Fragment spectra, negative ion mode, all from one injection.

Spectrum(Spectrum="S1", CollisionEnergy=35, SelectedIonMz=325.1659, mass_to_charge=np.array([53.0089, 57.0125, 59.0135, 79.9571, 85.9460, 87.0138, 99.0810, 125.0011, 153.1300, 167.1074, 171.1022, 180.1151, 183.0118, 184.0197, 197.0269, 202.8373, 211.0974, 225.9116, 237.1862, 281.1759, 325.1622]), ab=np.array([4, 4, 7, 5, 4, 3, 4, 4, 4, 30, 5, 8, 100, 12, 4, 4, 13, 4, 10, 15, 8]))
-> Best ion formula, uncertain: C17H25O6-. The spectrum may be mixed. RT = 549 s

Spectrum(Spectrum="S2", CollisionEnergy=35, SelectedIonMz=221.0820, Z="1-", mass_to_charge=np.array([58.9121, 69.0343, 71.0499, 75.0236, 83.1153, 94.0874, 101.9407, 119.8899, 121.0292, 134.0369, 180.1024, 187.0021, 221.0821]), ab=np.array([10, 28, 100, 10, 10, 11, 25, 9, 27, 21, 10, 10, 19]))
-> [M-H]- of C12H14O4; best candidate, uncertain: Monobutyl phthalate, CCCCOC(=O)c1ccccc1C(=O)O. RT = 549 s.
Possible structures for C12H14O4 [M-H]- (probability): Monobutyl phthalate, CCCCOC(=O)c1ccccc1C(=O)O: 66%; 7-butoxy-3-hydroxy-3H-2-benzofuran-1-one, CCCCOc1cccc2c1C(=O)OC2O: 8%; Diethyl phthalate, CCOC(=O)c1ccccc1C(=O)OCC: 4%; other: 22%
Peak assignments: 221.0821 = precursor; 134.0369 = C8H6O2-•; 121.0292 = C7H5O2- (loss of C5H8O2); 71.0499 = C4H7O- (loss of C8H6O3); 69.0343 = C4H5O- (loss of C8H8O3)

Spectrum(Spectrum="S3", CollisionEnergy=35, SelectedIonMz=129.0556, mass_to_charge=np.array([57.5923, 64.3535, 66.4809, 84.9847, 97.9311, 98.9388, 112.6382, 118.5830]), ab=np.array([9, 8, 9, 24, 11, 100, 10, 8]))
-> Best ion formula, uncertain: C6H9O3-. A better scan would help confirm this. Some main peaks are unassigned, so the spectrum may be mixed. RT = 549 s

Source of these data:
Sample origin: Homo sapiens
Instrument: Thermo Fusion Tribrid Orbitrap
Study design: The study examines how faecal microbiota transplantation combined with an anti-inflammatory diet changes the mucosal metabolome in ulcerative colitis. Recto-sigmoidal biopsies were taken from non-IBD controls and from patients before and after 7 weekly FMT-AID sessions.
Treatment: none (non-IBD control)
Clinical group: non-IBD control
Material: colon biopsy
Sample: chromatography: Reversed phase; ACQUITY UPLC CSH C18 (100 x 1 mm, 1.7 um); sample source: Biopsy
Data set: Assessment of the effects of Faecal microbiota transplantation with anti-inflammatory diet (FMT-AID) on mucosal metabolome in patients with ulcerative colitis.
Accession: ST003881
